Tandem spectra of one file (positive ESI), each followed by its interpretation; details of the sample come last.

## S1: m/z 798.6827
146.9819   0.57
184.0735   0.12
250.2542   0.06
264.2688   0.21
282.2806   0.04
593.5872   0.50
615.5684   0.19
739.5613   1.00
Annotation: Ion formula probably C47H92NO8+. This scan alone may not settle the call. RT = 1451 s

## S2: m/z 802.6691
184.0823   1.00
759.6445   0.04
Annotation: Ion formula probably C46H93NO7P+. RT = 1449 s

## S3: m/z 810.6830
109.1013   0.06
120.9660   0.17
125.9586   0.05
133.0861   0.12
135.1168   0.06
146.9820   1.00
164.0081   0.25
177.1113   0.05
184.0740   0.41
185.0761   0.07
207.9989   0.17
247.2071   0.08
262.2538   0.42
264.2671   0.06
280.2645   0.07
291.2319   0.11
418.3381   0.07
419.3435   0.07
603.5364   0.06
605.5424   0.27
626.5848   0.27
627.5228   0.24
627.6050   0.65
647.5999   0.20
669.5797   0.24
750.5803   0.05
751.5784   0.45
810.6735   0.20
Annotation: Fragments with one fitting formula: 135.1168 C10H15+, 133.0861 C6H13O3+, 109.1013 C8H13+. RT = 1429 s

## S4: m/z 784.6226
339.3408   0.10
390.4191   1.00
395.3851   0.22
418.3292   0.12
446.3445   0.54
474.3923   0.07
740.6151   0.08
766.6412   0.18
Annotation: Ion formula probably C45H87NO7P+. RT = 1445 s

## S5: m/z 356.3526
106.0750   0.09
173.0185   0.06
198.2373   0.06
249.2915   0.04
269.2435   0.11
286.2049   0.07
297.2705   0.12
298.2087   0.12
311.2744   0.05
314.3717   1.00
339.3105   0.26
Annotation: Ion formula C22H46NO2+; adduct and structure open. Some main peaks are unassigned, so the spectrum may be mixed. RT = 1447 s

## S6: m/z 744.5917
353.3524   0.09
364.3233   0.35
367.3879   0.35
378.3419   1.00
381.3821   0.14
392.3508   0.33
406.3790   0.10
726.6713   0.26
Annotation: Ion formula probably C42H83NO7P+. This scan alone may not settle the call. RT = 1418 s

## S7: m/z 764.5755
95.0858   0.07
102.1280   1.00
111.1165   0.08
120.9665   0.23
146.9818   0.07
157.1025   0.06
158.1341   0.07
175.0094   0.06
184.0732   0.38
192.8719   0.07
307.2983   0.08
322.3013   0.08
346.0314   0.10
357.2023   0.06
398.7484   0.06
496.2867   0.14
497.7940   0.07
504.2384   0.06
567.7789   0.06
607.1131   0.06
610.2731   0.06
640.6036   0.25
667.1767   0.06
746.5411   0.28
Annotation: Fragments with one fitting formula: 111.1165 C8H15+, 102.1280 C6H16N+, 95.0858 C7H11+. RT = 1458 s

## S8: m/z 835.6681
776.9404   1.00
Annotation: Ion formula C47H93N2NaO6P+; adduct and structure open. This scan alone may not settle the call. RT = 1420 s

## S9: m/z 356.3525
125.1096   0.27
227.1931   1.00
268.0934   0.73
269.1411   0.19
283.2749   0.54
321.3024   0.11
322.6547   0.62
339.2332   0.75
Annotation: Ion formula C22H46NO2+; adduct and structure open. Some main peaks are unassigned, so the spectrum may be mixed. RT = 1455 s

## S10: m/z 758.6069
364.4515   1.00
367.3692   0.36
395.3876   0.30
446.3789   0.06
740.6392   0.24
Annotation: Ion formula probably C43H85NO7P+. This scan alone may not settle the call. Some main peaks are unassigned, so the spectrum may be mixed. RT = 1442 s

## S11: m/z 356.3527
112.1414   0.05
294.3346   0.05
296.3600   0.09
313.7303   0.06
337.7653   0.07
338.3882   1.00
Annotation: Ion formula C22H46NO2+; adduct and structure open. Some main peaks are unassigned, so the spectrum may be mixed. RT = 1438 s

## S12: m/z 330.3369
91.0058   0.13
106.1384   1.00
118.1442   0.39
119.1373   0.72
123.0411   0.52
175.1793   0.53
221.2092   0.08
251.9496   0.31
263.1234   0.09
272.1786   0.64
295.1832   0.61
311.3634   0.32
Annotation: Ion formula C20H44NO2+; adduct and structure open. Some main peaks are unassigned, so the spectrum may be mixed. RT = 1454 s

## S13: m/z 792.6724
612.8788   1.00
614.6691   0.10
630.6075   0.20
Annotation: Ion formula probably C48H90NO7+. Some main peaks are unassigned, so the spectrum may be mixed. RT = 1419 s

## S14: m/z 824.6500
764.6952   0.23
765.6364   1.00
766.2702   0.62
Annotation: Likely the lipid PC O-38:1 (C46H92NO7P, [M+Na]+). Another ion of the same compound would help confirm this. Confidence 0.75. RT = 1447 s

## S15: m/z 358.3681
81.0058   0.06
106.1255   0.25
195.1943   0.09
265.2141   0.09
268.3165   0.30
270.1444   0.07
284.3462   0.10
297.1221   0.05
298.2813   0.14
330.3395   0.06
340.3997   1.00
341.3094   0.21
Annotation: Ion formula probably C22H48NO2+. Some main peaks are unassigned, so the spectrum may be mixed. RT = 1435 s

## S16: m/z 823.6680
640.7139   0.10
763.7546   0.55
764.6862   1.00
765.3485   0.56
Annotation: Ion formula C46H93N2NaO6P+; adduct and structure open. This scan alone may not settle the call. Some main peaks are unassigned, so the spectrum may be mixed. RT = 1438 s

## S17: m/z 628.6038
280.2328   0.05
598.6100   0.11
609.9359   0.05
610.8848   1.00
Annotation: Reads as inorganic or metal-containing ion. Confidence 0.65. RT = 1427 s

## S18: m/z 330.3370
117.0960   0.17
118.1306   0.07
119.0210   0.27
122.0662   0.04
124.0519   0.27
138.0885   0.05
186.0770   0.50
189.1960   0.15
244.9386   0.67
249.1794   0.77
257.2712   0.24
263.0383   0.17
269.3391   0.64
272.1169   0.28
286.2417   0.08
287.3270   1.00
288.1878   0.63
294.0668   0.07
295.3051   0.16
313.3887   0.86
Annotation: Ion formula probably C20H44NO2+. This scan alone may not settle the call. Some main peaks are unassigned, so the spectrum may be mixed. RT = 1442 s

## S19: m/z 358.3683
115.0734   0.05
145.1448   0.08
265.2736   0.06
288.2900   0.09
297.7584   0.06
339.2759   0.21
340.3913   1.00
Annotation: Ion formula C22H48NO2+; adduct and structure open. RT = 1446 s

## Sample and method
Species: Homo sapiens
Mass spectrometer: LTQ Orbitrap Velos
Sample metadata: strain: HEK293T; treatment: empty vector control (PLVX); time: 48 h; material: cells
Data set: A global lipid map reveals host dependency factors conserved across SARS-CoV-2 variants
